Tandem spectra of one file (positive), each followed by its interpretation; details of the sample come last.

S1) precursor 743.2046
major [> 20 %]: 707.1785 689.1713 [C32H33O17+ loss of 3 H2O] 659.1609 [C31H31O16+ loss of CH8O4] 605.1505 [C28H29O15+] 587.1408 571.2099 563.1376 557.1306 545.1301 [C26H25O13+] 527.1193 515.1204 [C25H23O12+] 509.1070 497.1077 485.1067 [C24H21O11+] 473.1085 [C23H21O11+] 467.0940 449.0846 443.0965 [C22H19O10+] 437.0866 425.0862 [C22H17O9+] 413.0868 [C21H17O9+] 407.0742 395.0761 [C21H15O8+] 371.0746 365.0640 353.0662 [C19H13O7+] 341.0662 [C18H13O7+]. minor [≤ 20 %]: 677.1696 [C31H33O17+ loss of CH6O3] 575.1380 [C27H27O14+] 503.1189 [C24H23O12+] 491.0980 461.0988 [C11H25O19+] 455.0983 [C23H19O10+] 427.1585 426.1568 419.0752.
Interpretation: Ion formula probably C32H39O20+. (p = 0.84). Retention 115 s.

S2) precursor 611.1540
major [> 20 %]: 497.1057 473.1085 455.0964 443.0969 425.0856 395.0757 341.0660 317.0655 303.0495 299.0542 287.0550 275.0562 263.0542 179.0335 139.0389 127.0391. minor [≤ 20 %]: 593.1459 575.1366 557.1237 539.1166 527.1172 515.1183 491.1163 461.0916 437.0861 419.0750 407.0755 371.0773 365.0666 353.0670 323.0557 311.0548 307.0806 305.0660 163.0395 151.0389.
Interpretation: Neutral losses: 3 H2O to 557.1237. Candidate ion formulas, none certain: C34H27O11+ (96% of fragment height). Top candidate: [M+H]+ of C34H26O11. If C34H27O11+: peaks explained: 593.1459 C34H25O10+, 557.1237 C34H21O8+, 473.1085 C23H21O11+, 455.0964 C23H19O10+, 443.0969 C22H19O10+, 437.0861 C23H17O9+, 425.0856 C22H17O9+, 419.0750 C23H15O8+, 407.0755 C22H15O8+, 395.0757 C21H15O8+, 371.0773 C19H15O8+, 365.0666 C20H13O7+, 353.0670 C19H13O7+, 341.0660 C18H13O7+, 323.0557 C18H11O6+, 317.0655 C16H13O7+, 311.0548 C17H11O6+, 307.0806 C15H15O7+, 305.0660 C15H13O7+, 303.0495 C15H11O7+, 299.0542 C16H11O6+, 287.0550 C15H11O6+, 275.0562 C14H11O6+, 263.0542 C13H11O6+, 179.0335 C9H7O4+, 163.0395 C9H7O3+, 151.0389 C8H7O3+, 139.0389 C7H7O3+, 127.0391 C6H7O3+. Retention 116 s.

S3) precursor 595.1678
major [> 20 %]: 577.1540 [C27H29O14+ loss of H2O] 541.1317 529.1313 523.1227 [C27H23O11+ loss of H8O4] 499.1222 [C25H23O11+ loss of C2H8O4] 481.1134 [C25H21O10+] 463.1031 [C25H19O9+] 457.1150 [C23H21O10+] 439.1024 427.1037 [C22H19O9+] 421.0907 409.0919 403.0804 391.0806 379.0812 355.0822 [C19H15O7+] 349.0709 337.0706 [C19H13O6+] 325.0708 [C18H13O6+] 299.0559 [C16H11O6+] 295.0599 [C17H11O5+] 287.0549 [C15H11O6+] 275.0553 [C14H11O6+] 271.0602 [C15H11O5+] 179.0338 [C9H7O4+] 139.0390 [C7H7O3+] 127.0389 [C6H7O3+]. minor [≤ 20 %]: 511.1235 [C26H23O11+ loss of CH8O4] 475.1198 445.0957 433.0911 [C24H17O8+] 336.7936 336.7569 317.0642 307.0593 [C18H11O5+] 301.0715 [C16H13O6+].
Interpretation: Ion formula probably C27H31O15+. This scan alone may not settle the call. (p = 0.86). Retention 195 s.

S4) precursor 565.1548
major [> 20 %]: 547.1441 [C26H27O13+ loss of H2O] 529.1339 [C26H25O12+ loss of 2 H2O] 511.1240 [C26H23O11+ loss of 3 H2O] 499.1229 [C25H23O11+ loss of CH6O3] 493.1129 [C26H21O10+ loss of H8O4] 481.1126 [C25H21O10+ loss of CH8O4] 469.1129 [C24H21O10+ loss of C2H8O4] 457.1122 [C23H21O10+] 451.1022 [C24H19O9+] 433.0916 [C24H17O8+] 427.1024 [C22H19O9+] 421.0920 [C23H17O8+] 409.0917 403.0807 [C23H15O7+] 397.0917 [C21H17O8+] 391.0810 379.0810 349.0705 337.0711 [C19H13O6+] 325.0704 [C18H13O6+] 295.0600 [C17H11O5+]. minor [≤ 20 %]: 565.1552 [C26H29O14+ (precursor)] 475.1033 [C26H19O9+ loss of H10O5] 463.1028 [C25H19O9+] 445.0991 [C18H21O13+] 439.1028 [C23H19O9+] 417.0990 415.1027 [C21H19O9+] 375.0861 373.0700 367.0808 [C20H15O7+] 363.0864 361.0699 355.0812 [C19H15O7+] 313.0709 307.0599 [C18H11O5+].
Interpretation: The ion is C26H29O14+. (p = 1.00). Retention 215 s.

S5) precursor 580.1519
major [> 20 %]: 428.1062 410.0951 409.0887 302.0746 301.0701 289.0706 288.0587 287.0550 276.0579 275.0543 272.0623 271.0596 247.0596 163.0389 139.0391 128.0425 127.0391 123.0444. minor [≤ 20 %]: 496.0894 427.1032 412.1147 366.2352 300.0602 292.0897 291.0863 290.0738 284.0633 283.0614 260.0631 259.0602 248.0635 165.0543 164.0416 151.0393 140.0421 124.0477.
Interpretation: Small ions: 139.0391 C7H7O3+, 127.0391 C6H7O3+, 123.0444 C7H7O2+. Retention 218 s.

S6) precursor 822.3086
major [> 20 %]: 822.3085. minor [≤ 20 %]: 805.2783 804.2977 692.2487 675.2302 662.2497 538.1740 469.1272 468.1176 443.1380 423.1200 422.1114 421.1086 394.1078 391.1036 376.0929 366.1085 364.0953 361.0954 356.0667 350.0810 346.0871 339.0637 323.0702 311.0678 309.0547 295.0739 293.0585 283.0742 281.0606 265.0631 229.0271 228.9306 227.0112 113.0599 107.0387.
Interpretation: Neutral losses: H2O to 804.2977. Small ions: 113.0599 C6H9O2+. Retention 232 s.

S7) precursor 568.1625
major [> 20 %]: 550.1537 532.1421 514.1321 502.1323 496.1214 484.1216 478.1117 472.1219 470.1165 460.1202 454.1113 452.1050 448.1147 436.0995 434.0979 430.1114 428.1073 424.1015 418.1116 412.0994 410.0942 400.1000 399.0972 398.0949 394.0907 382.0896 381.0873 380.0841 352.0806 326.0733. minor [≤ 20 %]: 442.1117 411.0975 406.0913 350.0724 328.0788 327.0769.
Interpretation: Neutral losses: H2O to 550.1537, 2 H2O to 532.1421, 3 H2O to 514.1321. Candidate ion formulas, none certain: C23H31NNaO14+ (100% of fragment height); C20H30N3O16+ (100% of fragment height). Retention 239 s.

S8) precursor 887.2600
major [> 20 %]: 177.0546 [C10H9O3+]. minor [≤ 20 %]: 723.1885 705.1791 687.1736 675.1713 [C35H31O14+] 651.1672 633.1526 621.1616 [C32H29O13+] 603.1489 585.1385 [C32H25O11+] 567.1330 555.1277 [C31H23O10+] 531.1269 511.1201 483.1065 427.1021 409.0919 [C22H17O8+] 391.0802 [C22H15O7+] 385.0922 [C20H17O8+] 379.0807 [C21H15O7+] 367.0801 339.1078 [C16H19O8+] 337.0705 [C19H13O6+] 321.0968 313.0696 309.0977 [C15H17O7+] 307.0599 305.1018 291.0856 [C15H15O6+] 283.0605 231.0657 219.0650 145.0285 [C9H5O2+] 71.0498.
Interpretation: Ion formula probably C42H47O21+. (p = 0.81). Retention 249 s.

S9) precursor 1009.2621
major [> 20 %]: 701.1532 [C36H29O15+] 683.1375 [C36H27O14+] 397.0918 [C21H17O8+] 379.0811 [C21H15O7+] 349.0707 [C20H13O6+] 325.0701 [C18H13O6+] 295.0597 [C17H11O5+]. minor [≤ 20 %]: 665.1295 [C36H25O13+] 635.1180 [C35H23O12+] 611.1174 [C33H23O12+] 426.9116 415.1047 404.8446 367.0819 361.0713 [C21H13O6+] 313.0682 299.0537 214.2327 135.8777 85.0287 [C4H5O2+].
Interpretation: Ion formula probably C48H49O24+. (p = 0.79). Retention 290 s.

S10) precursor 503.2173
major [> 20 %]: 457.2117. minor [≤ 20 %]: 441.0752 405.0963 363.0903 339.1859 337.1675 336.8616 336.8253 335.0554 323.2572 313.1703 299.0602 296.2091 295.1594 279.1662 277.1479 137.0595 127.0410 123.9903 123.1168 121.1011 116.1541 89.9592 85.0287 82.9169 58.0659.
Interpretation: Neutral losses: CH2O2 to 457.2117. Small ions: 123.1168 C9H15+, 121.1011 C9H13+. Candidate ion formulas, none certain: C21H35N4O8S+ (76% of fragment height). Retention 293 s.

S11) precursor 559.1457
major [> 20 %]: 505.1109 463.1024 [C25H19O9+ loss of C2H8O4] 439.1024 [C23H19O9+] 409.0916 [C22H17O8+]. minor [≤ 20 %]: 541.1352 [C27H25O12+ loss of H2O] 523.1243 [C27H23O11+ loss of 2 H2O] 493.1154 [C26H21O10+ loss of CH6O3] 487.1029 [C27H19O9+ loss of H8O4] 477.1194 [C26H21O9+ loss of CH6O4] 475.1033 [C26H19O9+ loss of CH8O4] 449.1238 [C25H21O8+] 435.1092 421.0905 397.0938 390.7285 389.0666 381.0962 [C21H17O7+] 369.0599 336.8499 336.8115 323.0546 309.0391 [C17H9O6+] 295.0591 121.0286 105.9694 82.9121 58.0659.
Interpretation: Ion formula probably C27H27O13+. This ion alone may not settle the call. (p = 0.55). Retention 294 s.

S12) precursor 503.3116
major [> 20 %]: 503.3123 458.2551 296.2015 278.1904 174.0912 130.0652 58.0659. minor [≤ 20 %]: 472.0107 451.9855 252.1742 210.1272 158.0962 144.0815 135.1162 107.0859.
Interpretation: Neutral losses: C2H7N to 458.2551. Small ions: 158.0962 C11H12N+, 144.0815 C10H10N+, 130.0652 C9H8N+, 107.0859 C8H11+. Retention 301 s.

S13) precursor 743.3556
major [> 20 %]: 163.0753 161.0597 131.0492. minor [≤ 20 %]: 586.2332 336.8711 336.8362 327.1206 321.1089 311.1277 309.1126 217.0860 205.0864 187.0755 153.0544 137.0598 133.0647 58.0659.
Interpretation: Candidate ion formulas, none certain: C40H56O11P+ (89% of fragment height). Retention 302 s.

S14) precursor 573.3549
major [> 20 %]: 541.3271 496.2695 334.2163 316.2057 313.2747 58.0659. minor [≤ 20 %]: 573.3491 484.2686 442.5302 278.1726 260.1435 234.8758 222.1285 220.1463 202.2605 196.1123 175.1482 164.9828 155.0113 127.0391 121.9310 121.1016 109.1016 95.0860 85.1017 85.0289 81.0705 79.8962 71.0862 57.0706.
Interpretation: Ion formula probably C35H50NaO5+. This ion alone may not settle the call. Much of the strong signal is not assigned to this ion. Retention 332 s.

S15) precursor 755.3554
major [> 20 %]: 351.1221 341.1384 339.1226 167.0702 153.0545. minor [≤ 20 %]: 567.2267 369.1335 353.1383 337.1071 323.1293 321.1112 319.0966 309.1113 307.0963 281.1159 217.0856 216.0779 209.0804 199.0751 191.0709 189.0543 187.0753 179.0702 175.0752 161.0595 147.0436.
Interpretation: Small ions: 153.0545 C8H9O3+. Candidate ion formulas, none certain: C41H56O11P+ (100% of fragment height). Retention 337 s.

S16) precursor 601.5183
major [> 20 %]: 601.5192 [C39H69O4+ (precursor)] 109.1015 [C8H13+] 95.0860 [C7H11+] 81.0704 [C6H9+] 67.0549 [C5H7+]. minor [≤ 20 %]: 594.1241 336.9556 265.2521 [C18H33O+] 263.2367 [C18H31O+] 195.1743 [C13H23O+] 175.1481 [C13H19+] 163.1478 [C12H19+] 161.1328 [C12H17+] 153.1279 [C10H17O+] 151.1481 [C11H19+] 149.1326 [C11H17+] 147.1163 [C11H15+] 137.1326 [C10H17+] 135.1168 [C10H15+] 133.1020 [C10H13+] 123.1168 [C9H15+] 121.1012 [C9H13+] 119.0857 [C9H11+] 113.0959 [C7H13O+] 111.1171 [C8H15+] 107.0857 [C8H11+] 97.1016 [C7H13+] 93.0703 [C7H9+] 85.1015 [C6H13+] 83.0863 [C6H11+] 79.0549 [C6H7+] 71.0862 [C5H11+] 69.0706 [C5H9+] 57.0707 [C4H9+] 55.0551 [C4H7+].
Interpretation: Likely formula C39H70O5 ([M+H-H2O]+, ion C39H69O4+). (p = 0.89). Retention 509 s.

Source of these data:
Source: Lespedeza hirta
MS platform: Orbitrap Fusion
Setting: botanical garden, adult live plants
Project: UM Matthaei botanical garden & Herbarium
